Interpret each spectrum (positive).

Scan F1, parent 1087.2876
90.9582|32 147.0444|188(C9H7O2+) 163.0383|199(C9H7O3+) 331.0996|61(C12H20NaO9+) 354.9968|46 475.1198|144
576.3606|50 655.1829|891 674.1424|42 721.0735|49 747.6196|43 749.4524|47
779.2040|48 941.2339|484(C42H46NaO23+) 959.0078|42 1087.2906|999(precursor)
-> Best ion formula, uncertain: C48H56NaO27+. Likely class: Flavonoids. Estimated probability 0.71. tR 4.3 min.
Ranked candidates for C48H56O27 [M+Na]+: 0.09 CC1OC(Oc2ccc(-c3oc4cc(OC5OC(C)C(O)C(O)C5OC5OC(COC(=O)C=Cc6ccc(O)c(O)c6)C(O)C(OC6OC(CO)C(O)C(O)C6O)C5O)cc(O)c4c(=O)c3O)cc2)C(O)C(O)C1O (in silico) | 0.09 CC1OC(Oc2cc(O)c3c(=O)c(OC4OC(CO)C(O)C(O)C4OC4OC(COC(=O)C=Cc5ccc(O)cc5)C(O)C(O)C4OC4OC(CO)C(O)C(O)C4O)c(-c4ccc(O)cc4)oc3c2)C(O)C(O)C1O | 0.03 COc1cc(-c2oc3cc(OC4OC(C)C(O)C(O)C4O)cc(O)c3c(=O)c2OC2OC(CO)C(O)C(O)C2OC2OCC(OC3OC(COC(=O)C=Cc4ccc(O)cc4)C(O)C(O)C3O)C(O)C2O)ccc1O (in silico) | 0.79 none of these

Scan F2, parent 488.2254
103.0546|26 131.0493|999(C9H7O+) 135.0805|53(C9H11O+) 163.0753|969(C10H11O2+) 187.1128|16 215.1069|33
233.1167|71(C14H17O3+) 245.1175|38 263.1274|73(C15H19O4+) 326.1598|434
-> Best ion formula, uncertain: C21H39KNO9+. Another ion of the same compound would help confirm this. Estimated probability 0.71. tR 4.4 min.

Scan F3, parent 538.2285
85.0290|48(C4H5O2+) 137.0598|999(C8H9O2+) 145.0493|11 145.0649|13 149.0597|68(C9H9O2+) 161.0597|271(C10H9O2+)
162.0674|21 163.0752|20 173.0598|17 175.0755|378(C11H11O2+) 179.0701|28 187.0755|96(C12H11O2+)
193.0862|78(C11H13O3+) 199.0753|33 205.0858|65(C12H13O3+) 217.0865|20 247.0753|19 251.1067|72(C17H15O2+)
279.1016|199(C18H15O3+) 291.1012|59(C19H15O3+) 309.1121|25 311.1277|553(C19H19O4+) 323.1277|190 329.1377|89(C19H21O5+)
341.1382|152(C20H21O5+) 359.1466|14
-> [M+NH4]+ of C26H32O11; a weak lead is COc1cc(C2Oc3c(OC)cc(C=CCO)cc3C2COC2OC(CO)C(O)C(O)C2O)ccc1O or something close to it. Likely class: 2-arylbenzofuran flavonoids. Estimated probability 0.51. tR 4.4 min.
Ranked candidates for C26H32O11 [M+NH4]+: 0.30 Dehydrodiconiferyl alcohol 4-O-beta-D-glucopyranoside, COc1cc(C2Oc3c(OC)cc(C=CCO)cc3C2CO)ccc1OC1OC(CO)C(O)C(O)C1O | 0.05 COc1cc(C2Oc3c(OC)cc(C=CCO)cc3C2COC2OC(CO)C(O)C(O)C2O)ccc1O | 0.05 COc1cc(C2Oc3c(OC)cc(C=CCOC4OC(CO)C(O)C(O)C4O)cc3C2CO)ccc1O | 0.60 none of these

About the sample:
Source: Crotalaria sagittalis
Mass spectrometer: Orbitrap Fusion
Sample: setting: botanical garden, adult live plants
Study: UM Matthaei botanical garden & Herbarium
